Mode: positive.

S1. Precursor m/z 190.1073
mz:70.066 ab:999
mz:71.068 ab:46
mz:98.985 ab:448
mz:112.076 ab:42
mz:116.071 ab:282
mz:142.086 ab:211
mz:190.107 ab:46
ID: Ion formula probably C8H16NO4+. tR 17 s.

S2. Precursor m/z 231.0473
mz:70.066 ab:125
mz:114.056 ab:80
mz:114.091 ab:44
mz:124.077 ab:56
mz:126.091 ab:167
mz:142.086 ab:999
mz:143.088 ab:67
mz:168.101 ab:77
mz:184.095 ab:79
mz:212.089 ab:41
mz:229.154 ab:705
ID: Unknown. tR 21 s.

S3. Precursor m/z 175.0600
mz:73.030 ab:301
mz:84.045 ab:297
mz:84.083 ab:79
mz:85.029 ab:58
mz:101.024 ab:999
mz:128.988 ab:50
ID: Low-mass fragments fit 101.024 C4H5O3+, 85.029 C4H5O2+, 84.045 C4H6NO+. Commonly read as 84.045 (glutamate or glutamine fragment), though other structures fit. tR 25 s.

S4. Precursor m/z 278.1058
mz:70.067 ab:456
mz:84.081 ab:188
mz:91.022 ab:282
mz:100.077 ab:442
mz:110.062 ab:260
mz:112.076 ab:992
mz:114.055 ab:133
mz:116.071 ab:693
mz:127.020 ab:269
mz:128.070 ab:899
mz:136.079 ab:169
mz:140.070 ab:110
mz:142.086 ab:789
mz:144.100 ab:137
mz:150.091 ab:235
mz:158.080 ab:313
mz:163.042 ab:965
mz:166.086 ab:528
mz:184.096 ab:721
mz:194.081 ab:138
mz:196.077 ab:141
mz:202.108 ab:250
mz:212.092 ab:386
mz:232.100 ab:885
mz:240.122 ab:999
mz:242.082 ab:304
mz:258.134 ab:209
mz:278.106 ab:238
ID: Precursor loses CH2O2 to 232.100. Low-mass fragments fit 116.071 C5H10NO2+, 114.055 C5H8NO2+, 112.076 C6H10NO+, 84.081 C5H10N+. Commonly read as 84.081 (lysine or pipecolate immonium), though other structures fit. tR 27 s.

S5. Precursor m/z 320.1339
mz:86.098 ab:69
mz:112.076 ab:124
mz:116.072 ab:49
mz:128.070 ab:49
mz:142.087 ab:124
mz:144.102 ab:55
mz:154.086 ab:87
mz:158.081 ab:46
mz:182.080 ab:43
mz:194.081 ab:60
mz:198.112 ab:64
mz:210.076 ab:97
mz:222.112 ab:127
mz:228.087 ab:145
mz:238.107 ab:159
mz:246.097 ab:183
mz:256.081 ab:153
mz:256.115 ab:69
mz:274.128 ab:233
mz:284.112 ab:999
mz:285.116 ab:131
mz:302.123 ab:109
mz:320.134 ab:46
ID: C13H22NO8+; most likely C13H21NO8 as [M+H]+. No structure assigned. tR 29 s.

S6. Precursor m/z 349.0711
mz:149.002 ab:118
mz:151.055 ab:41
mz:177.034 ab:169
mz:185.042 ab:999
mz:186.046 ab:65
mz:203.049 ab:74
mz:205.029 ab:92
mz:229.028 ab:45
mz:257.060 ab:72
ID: Unassigned. tR 39 s.

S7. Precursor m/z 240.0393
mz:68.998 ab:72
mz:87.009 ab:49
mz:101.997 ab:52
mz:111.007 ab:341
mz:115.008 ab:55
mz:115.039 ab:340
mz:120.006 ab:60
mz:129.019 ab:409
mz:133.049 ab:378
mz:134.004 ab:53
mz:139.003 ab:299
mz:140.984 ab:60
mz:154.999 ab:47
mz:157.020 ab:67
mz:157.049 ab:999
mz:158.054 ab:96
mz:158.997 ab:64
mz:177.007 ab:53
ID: Low-mass fragments fit 129.019 C5H5O4+. tR 49 s.

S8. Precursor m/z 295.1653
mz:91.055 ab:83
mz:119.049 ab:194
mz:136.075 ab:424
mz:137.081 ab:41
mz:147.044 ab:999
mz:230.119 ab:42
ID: C15H23N2O4+; most likely C15H22N2O4 as [M+H]+. No structure assigned. Likely class: Carboxylic acids and derivatives. Estimated probability 0.82. tR 91 s.
Assigned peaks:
91.055 C7H7+
119.049 C8H7O+
136.075 C8H10NO+
147.044 C9H7O2+
230.119 C14H16NO2+ (loss of CH7NO2)

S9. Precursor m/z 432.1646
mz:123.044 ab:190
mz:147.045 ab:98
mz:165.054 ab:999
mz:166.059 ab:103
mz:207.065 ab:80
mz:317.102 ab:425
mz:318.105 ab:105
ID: Ion formula probably C22H26NO8+. Estimated probability 0.81. tR 133 s.
Assigned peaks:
123.044 C7H7O2+
147.045 C9H7O2+
165.054 C9H9O3+
207.065 C11H11O4+
317.102 C17H17O6+

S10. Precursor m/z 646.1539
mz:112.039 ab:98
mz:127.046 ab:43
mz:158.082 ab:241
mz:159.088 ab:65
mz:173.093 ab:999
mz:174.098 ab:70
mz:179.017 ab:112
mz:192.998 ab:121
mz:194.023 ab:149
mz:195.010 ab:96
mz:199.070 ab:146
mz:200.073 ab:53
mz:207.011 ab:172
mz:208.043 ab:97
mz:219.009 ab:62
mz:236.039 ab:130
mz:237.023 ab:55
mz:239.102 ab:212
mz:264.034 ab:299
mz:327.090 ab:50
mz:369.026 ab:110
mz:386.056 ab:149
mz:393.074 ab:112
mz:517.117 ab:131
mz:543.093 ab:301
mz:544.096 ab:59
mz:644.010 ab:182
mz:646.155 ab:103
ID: Low-mass fragments fit 173.093 C7H13N2O3+, 158.082 C7H12NO3+. tR 179 s.

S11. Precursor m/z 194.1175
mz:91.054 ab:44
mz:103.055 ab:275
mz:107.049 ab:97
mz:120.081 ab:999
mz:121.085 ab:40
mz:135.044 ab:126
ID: Tentatively Ethyl L-phenylalanate, CCOC(=O)C(N)Cc1ccccc1 (C11H15NO2, [M+H]+). Likely class: Carboxylic acids and derivatives. Estimated probability 0.63. tR 190 s.
Assigned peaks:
91.054 C7H7+
103.055 C8H7+ (loss of C3H9NO2)
107.049 C7H7O+ (loss of C4H9NO)
120.081 C8H10N+ (loss of C3H6O2)
135.044 C8H7O2+ (loss of C3H9N)
Ranked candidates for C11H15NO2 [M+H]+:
63% Ethyl L-phenylalanate, CCOC(=O)C(N)Cc1ccccc1
37% other

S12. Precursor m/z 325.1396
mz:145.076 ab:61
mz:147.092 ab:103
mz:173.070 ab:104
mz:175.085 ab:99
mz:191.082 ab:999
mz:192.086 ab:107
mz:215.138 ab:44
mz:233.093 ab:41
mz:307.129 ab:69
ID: Likely Quinoxalinedione + 2Methyl +, Cc1cc2[nH]c(=O)c(=O)n(CC(O)C(O)C(O)CO)c2cc1C (C15H20N2O6, [M+H]+). Estimated probability 0.78. tR 193 s.
Assigned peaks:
145.076 C9H9N2+
147.092 C9H11N2+
173.070 C10H9N2O+
191.082 C10H11N2O2+ from *n1c(=O)c(=O)[nH]c2cc(C)c(C)cc21
233.093 C12H13N2O3+ from *C(O)Cn1c(=O)c(=O)[nH]c2cc(C)c(C)cc21
307.129 C15H19N2O5+ (loss of H2O)
Ranked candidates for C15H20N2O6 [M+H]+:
78% Quinoxalinedione + 2Methyl +, Cc1cc2[nH]c(=O)c(=O)n(CC(O)C(O)C(O)CO)c2cc1C
5% Cc1cc2[nH]c(=O)c(=O)[nH]c2c(CC(O)C(O)C(O)CO)c1C
17% other

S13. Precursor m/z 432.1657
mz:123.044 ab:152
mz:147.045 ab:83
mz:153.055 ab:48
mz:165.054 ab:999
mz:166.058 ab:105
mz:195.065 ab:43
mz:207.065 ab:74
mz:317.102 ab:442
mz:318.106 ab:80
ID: Ion formula probably C22H26NO8+. Estimated probability 0.81. tR 198 s.
Assigned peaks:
123.044 C7H7O2+
147.045 C9H7O2+
153.055 C8H9O3+
165.054 C9H9O3+
195.065 C10H11O4+
317.102 C17H17O6+

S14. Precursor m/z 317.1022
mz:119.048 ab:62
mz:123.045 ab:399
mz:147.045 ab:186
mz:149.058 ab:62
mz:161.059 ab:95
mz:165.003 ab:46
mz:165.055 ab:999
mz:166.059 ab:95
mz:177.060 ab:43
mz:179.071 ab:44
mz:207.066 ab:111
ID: C17H17O6+; most likely C17H16O6 as [M+H]+. No structure assigned. Estimated probability 0.86. tR 198 s.
Assigned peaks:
123.045 C7H7O2+
147.045 C9H7O2+
161.059 C10H9O2+
165.055 C9H9O3+
179.071 C10H11O3+
207.066 C11H11O4+

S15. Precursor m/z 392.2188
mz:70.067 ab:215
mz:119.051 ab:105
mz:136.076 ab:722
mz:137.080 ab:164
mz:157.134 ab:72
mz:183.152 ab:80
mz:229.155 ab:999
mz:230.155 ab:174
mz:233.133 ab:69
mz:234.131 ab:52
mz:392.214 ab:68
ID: [M+H]+ of C20H29N3O5; a weak lead is Tyr-Pro-Ile, CCC(C)C(NC(=O)C1CCCN1C(=O)C(N)Cc1ccc(O)cc1)C(=O)O or something close to it. Estimated probability 0.52. tR 205 s.
Assigned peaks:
136.076 C8H10NO+
157.134 C8H17N2O+
229.155 C11H21N2O3+
230.155 C15H20NO+
233.133 C18H17+
Ranked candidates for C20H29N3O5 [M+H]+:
11% Tyr-Pro-Ile, CCC(C)C(NC(=O)C1CCCN1C(=O)C(N)Cc1ccc(O)cc1)C(=O)O
89% other

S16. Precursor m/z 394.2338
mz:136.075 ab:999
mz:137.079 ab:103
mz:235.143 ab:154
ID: C20H32N3O5+; most likely C20H31N3O5 as [M+H]+. No structure assigned. Estimated probability 0.98. tR 218 s.
Assigned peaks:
136.075 C8H10NO+
Ranked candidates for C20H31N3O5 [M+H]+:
8% Tyr-Val-Ile, CCC(C)C(NC(=O)C(NC(=O)C(N)Cc1ccc(O)cc1)C(C)C)C(=O)O
7% Tyr-Val-Leu, CC(C)CC(NC(=O)C(NC(=O)C(N)Cc1ccc(O)cc1)C(C)C)C(=O)O
85% other

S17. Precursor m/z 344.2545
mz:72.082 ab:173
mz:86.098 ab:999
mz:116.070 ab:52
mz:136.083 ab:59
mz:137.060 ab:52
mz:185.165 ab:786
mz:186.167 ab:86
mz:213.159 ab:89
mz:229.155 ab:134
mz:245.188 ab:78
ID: Composition C17H34N3O4+; not identified further. This scan alone may not settle the call. tR 218 s.

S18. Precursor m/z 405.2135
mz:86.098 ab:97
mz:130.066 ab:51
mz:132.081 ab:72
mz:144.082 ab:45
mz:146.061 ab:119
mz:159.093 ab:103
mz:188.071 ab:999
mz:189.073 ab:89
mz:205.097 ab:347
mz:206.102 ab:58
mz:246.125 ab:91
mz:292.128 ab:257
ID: [M+H]+ of C20H28N4O5; a weak lead is CCC(C)C(N)C(=O)NC(CO)C(=O)NC(Cc1c[nH]c2ccccc12)C(=O)O or something close to it. Likely class: Polypeptides. Estimated probability 0.53. tR 226 s.
Assigned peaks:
86.098 C5H12N+
130.066 C9H8N+
132.081 C9H10N+
144.082 C10H10N+
146.061 C9H8NO+
159.093 C10H11N2+
188.071 C11H10NO2+
205.097 C11H13N2O2+
246.125 C13H16N3O2+
Ranked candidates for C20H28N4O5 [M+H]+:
7% CCC(C)C(N)C(=O)NC(CO)C(=O)NC(Cc1c[nH]c2ccccc12)C(=O)O
5% CC(C)CC(N)C(=O)NC(CO)C(=O)NC(Cc1c[nH]c2ccccc12)C(=O)O
88% other

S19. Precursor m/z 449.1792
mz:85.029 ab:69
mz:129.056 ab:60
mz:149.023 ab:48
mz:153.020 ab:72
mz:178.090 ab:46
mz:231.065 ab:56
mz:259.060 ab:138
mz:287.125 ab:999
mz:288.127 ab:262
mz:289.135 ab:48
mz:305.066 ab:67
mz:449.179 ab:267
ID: C21H30NaO9+; most likely C21H30O9 as [M+Na]+. No structure assigned. This scan alone may not settle the call. Estimated probability 0.86. tR 231 s.
Assigned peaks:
85.029 C4H5O2+
129.056 C6H9O3+
231.065 C13H11O4+
287.125 C15H20NaO4+
449.179 C21H30NaO9+ precursor

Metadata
Source given for the study: food fermentation metagenome
Mass spectrometer: maXis
Preparation in this study: Standard ethanol extraction; C18 reversed-phase UHPLC, Bruker maXis Impact QTOF, positive polarity LC-MS/MS.
Sample: extract: ethanol; material: rose wine; method: C18 RP-UHPLC, positive polarity, maXis Impact; food category: Wine_table_red
Title: GFOP - Food - Plate18 fermentedLQ
